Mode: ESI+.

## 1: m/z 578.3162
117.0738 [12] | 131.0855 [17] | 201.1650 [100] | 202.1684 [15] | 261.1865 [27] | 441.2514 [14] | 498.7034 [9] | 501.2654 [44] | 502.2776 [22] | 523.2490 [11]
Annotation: Tentative composition C27H48NO12+. A better scan would help confirm this. Retention time: 337 s.

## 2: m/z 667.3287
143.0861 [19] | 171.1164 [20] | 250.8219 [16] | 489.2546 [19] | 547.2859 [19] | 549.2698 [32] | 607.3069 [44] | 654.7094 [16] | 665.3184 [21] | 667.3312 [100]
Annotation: Tentative composition C32H52NaO13+. A better scan would help confirm this. Retention time: 339 s.

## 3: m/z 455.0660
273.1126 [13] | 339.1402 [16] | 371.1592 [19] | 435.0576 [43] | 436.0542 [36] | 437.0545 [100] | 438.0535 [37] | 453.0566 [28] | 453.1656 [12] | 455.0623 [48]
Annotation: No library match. Formula: undetermined. Mass differences fit H2O to 437.0545, HF to 435.0576. Retention time: 342 s.

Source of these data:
Organism: Homo sapiens
Acquired on: maXis
Study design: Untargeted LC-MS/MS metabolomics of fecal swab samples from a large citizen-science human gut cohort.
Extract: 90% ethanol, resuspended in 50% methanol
Clinical group: unhealthy (not otherwise specified)
Material: feces
Dataset: AmericanGut3K dataset
Keywords: Fecal
Repository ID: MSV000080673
